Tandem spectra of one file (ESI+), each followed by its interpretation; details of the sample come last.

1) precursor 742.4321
129.103 [0.263] C6H13N2O+
211.143 [0.689] C11H19N2O2+
229.154 [0.199] C11H21N2O3+
279.134 [1.000]
310.211 [0.738] C16H28N3O3+
311.215 [0.237]
315.178 [0.202]
416.180 [0.168]
423.289 [0.209]
425.245 [0.391] C18H37N2O9+
524.311 [0.512]
526.317 [0.179]
528.334 [0.555]
538.328 [0.173]
Which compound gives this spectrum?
Ion C34H60N7O11+, likely [M+H]+ of C34H59N7O11; structure open. A better scan would help confirm this. Confidence 0.85. Observed at 3.7 min.

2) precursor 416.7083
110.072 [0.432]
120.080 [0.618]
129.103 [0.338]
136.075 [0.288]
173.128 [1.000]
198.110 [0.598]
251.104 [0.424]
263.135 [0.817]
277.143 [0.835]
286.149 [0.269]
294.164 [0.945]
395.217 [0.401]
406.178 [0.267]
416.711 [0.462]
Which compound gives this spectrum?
Not annotated. Observed at 3.5 min.

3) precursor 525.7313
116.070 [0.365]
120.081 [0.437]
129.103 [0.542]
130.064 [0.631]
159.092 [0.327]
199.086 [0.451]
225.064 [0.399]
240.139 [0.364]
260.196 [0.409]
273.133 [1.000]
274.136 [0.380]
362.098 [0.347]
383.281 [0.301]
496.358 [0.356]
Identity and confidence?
By mass alone: 120.081 C8H10N+, 116.070 C5H10NO2+. Possible markers: 120.081 (phenylalanine immonium). Observed at 3.7 min.

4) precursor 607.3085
104.055 [0.319]
120.081 [0.863] C8H10N+
157.134 [1.000] C8H17N2O+
177.101 [0.610] C10H13N2O+
185.130 [0.393] C14H17+
198.084 [0.241]
201.085 [0.612] C8H13N2O4+
201.121 [0.443]
205.098 [0.321] C11H13N2O2+
216.095 [0.343]
242.149 [0.398] C11H20N3O3+
249.131 [0.208]
313.110 [0.282]
314.102 [0.310]
Identity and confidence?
Ion C28H43N6O9+, likely [M+H]+ of C28H42N6O9; structure open. A better scan would help confirm this. Confidence 0.75. Observed at 3.5 min.

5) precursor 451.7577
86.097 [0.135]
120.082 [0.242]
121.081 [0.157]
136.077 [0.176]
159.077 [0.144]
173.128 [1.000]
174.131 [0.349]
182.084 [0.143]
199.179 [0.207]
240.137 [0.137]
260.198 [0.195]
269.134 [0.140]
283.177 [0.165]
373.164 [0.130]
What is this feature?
By mass alone: 86.097 C5H12N+. Observed at 3.5 min.

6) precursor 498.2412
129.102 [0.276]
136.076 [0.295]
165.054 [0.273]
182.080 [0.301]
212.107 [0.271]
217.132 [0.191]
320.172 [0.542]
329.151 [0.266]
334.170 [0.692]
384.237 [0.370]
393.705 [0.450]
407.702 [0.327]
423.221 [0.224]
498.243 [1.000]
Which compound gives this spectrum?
Unknown. Observed at 3.6 min.

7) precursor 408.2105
101.070 [0.182] C4H9N2O+
115.089 [0.202]
120.079 [0.407] C6H11NNa+
129.068 [0.220]
146.063 [0.391]
159.092 [0.440] C10H11N2+
188.069 [1.000]
226.114 [0.244] C8H17N3NaO3+
255.110 [0.321] C15H15N2O2+
311.170 [0.193]
363.184 [0.182]
364.151 [0.191]
367.199 [0.574]
372.191 [0.217]
What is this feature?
Best ion formula, uncertain: C18H31N3NaO6+. This ion alone may not settle the call. Confidence 0.86. Observed at 3.3 min.

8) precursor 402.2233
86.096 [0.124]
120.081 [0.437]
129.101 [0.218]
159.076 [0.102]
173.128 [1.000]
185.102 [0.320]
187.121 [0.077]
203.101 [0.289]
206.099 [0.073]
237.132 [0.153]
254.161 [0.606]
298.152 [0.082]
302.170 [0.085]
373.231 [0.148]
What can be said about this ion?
By mass alone: 120.081 C8H10N+, 86.096 C5H12N+. Possible markers: 120.081 (phenylalanine immonium). Observed at 3.4 min.

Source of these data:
Organism: Homo sapiens
Acquired on: maXis
Extract: ethyl acetate and methanol
Method: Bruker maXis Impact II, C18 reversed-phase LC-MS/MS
Material: sputum
Clinical group: cystic fibrosis
Study: Longitudinal CF Sputum Samples
